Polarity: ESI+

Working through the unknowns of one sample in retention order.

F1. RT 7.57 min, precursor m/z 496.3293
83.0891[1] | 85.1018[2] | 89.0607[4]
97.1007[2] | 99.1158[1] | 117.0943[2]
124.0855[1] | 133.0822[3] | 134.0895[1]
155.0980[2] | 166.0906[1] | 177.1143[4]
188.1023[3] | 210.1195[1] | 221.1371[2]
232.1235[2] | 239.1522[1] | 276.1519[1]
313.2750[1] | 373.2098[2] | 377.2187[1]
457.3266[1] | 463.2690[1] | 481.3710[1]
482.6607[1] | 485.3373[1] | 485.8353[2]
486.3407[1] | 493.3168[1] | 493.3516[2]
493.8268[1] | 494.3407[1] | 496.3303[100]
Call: Fragments with one fitting formula: 97.1007 C7H13+, 85.1018 C6H13+.

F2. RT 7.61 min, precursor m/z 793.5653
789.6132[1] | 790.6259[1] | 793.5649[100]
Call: Tentative composition C40H82NaO13+. This ion alone may not settle the call.

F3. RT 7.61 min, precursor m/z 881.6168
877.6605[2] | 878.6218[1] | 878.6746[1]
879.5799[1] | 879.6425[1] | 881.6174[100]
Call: Tentative composition C44H90NaO15+. This ion alone may not settle the call.

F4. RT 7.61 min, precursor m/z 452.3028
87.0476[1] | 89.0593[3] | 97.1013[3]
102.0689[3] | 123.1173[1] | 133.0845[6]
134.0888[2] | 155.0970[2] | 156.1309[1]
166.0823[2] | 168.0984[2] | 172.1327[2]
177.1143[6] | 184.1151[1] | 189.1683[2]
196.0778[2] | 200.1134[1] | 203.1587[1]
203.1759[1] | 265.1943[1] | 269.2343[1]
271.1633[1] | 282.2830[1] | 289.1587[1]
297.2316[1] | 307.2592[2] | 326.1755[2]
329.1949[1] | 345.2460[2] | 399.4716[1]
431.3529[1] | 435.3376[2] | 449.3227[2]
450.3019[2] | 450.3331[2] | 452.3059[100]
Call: Fragments with one fitting formula: 123.1173 C9H15+, 97.1013 C7H13+, 89.0593 C4H9O2+. Possible markers: 89.0593 (polyethylene glycol unit).

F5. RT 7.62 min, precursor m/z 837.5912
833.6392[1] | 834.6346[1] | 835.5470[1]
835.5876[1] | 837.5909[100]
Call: Tentative composition C42H86NaO14+. This ion alone may not settle the call.

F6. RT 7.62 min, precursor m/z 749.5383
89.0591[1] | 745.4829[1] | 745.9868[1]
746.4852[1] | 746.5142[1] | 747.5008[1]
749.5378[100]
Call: Tentative composition C38H78NaO12+. This ion alone may not settle the call.

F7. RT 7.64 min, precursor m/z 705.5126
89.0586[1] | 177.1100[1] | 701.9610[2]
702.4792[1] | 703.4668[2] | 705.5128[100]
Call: Tentative composition C36H74NaO11+. This ion alone may not settle the call.

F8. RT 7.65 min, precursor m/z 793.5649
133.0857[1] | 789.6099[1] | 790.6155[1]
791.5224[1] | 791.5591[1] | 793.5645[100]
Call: Tentative composition C40H82NaO13+. This ion alone may not settle the call.

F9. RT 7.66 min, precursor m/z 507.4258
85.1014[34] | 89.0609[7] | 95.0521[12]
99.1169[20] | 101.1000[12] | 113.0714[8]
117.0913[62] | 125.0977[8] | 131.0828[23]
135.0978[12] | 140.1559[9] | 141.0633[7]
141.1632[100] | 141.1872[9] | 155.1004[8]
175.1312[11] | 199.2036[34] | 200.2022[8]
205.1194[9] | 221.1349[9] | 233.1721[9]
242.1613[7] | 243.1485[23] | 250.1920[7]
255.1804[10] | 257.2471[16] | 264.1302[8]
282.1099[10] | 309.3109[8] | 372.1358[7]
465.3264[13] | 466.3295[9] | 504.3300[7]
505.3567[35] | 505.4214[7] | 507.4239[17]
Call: C28H59O7+; most likely C28H58O7 as [M+H]+. No structure assigned. Class: Organooxygen compounds. This scan alone may not settle the call.
Peaks:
85.1014 = C6H13+
99.1169 = C7H15+
117.0913 = C6H13O2+
141.1632 = C10H21+
257.2471 = C16H33O2+
507.4239 = precursor

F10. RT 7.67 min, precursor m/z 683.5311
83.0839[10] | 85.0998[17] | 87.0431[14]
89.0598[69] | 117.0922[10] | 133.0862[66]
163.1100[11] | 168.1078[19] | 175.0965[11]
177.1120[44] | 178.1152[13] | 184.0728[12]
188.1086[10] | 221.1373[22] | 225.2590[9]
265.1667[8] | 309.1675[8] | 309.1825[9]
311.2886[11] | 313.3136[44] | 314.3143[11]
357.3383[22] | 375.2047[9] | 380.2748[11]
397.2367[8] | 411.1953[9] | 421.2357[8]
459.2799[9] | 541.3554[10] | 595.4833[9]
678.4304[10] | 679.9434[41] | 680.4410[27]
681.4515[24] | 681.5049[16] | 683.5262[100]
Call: Tentative composition C36H75O11+. This scan alone may not settle the call.

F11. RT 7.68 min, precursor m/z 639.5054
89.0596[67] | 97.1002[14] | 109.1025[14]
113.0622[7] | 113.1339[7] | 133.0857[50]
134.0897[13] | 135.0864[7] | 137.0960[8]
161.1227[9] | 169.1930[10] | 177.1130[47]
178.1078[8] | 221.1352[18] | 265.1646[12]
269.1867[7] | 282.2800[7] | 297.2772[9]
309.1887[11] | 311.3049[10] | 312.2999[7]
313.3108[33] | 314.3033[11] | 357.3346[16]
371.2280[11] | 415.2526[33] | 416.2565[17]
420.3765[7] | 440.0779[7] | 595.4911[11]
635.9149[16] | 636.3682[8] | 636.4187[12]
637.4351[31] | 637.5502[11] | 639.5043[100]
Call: Tentative composition C34H71O10+.

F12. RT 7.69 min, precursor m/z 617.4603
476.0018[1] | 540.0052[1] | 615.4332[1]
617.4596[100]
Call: Tentative composition C32H66NaO9+. This ion alone may not settle the call.

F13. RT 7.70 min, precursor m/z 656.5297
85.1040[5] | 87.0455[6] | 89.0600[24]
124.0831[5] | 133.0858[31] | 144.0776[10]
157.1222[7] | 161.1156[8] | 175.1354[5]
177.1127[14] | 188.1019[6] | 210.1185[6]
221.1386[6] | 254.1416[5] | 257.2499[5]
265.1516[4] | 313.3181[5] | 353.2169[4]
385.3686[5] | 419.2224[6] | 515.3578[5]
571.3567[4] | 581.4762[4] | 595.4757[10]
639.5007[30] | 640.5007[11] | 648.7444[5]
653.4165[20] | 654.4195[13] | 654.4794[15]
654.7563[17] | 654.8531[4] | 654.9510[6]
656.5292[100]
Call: Tentative composition C34H74NO10+.
Peaks:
157.1222 = C9H17O2+
175.1354 = C12H17N+•
353.2169 = C16H33O8+
595.4757 = C32H67O9+ (loss of C2H7NO)
639.5007 = C34H71O10+ (loss of NH3)
640.5007 = C33H70NO10+ (loss of CH4)
656.5292 = precursor

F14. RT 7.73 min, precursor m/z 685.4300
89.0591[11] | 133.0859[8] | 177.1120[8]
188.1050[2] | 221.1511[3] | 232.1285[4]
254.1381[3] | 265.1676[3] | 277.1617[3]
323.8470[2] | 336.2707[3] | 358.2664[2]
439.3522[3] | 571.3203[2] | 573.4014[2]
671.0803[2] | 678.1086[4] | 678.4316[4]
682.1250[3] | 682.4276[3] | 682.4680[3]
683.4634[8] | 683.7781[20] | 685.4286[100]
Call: Fragments with one fitting formula: 133.0859 C6H13O3+, 89.0591 C4H9O2+. Possible markers: 133.0859 (polyethylene glycol unit), 89.0591 (polyethylene glycol unit).

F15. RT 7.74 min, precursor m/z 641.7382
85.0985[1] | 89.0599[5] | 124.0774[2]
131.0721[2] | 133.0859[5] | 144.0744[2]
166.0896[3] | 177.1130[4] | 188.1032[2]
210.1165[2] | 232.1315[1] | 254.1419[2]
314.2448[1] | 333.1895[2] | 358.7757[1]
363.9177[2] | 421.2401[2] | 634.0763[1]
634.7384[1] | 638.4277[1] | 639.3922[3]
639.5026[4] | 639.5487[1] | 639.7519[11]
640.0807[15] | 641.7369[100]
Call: Fragments with one fitting formula: 133.0859 C6H13O3+, 89.0599 C4H9O2+. Possible markers: 133.0859 (polyethylene glycol unit), 89.0599 (polyethylene glycol unit).

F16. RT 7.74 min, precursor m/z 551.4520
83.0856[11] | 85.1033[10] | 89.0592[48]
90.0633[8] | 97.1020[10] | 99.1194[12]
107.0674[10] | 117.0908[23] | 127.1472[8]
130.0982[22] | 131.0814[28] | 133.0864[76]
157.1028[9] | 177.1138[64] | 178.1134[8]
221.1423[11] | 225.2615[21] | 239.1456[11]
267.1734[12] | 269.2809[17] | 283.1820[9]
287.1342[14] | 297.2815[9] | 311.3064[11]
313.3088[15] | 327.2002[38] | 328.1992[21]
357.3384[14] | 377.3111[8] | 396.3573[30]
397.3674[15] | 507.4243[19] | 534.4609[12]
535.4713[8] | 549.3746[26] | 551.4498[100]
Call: Ion formula C30H63O8+; adduct and structure open. This scan alone may not settle the call.
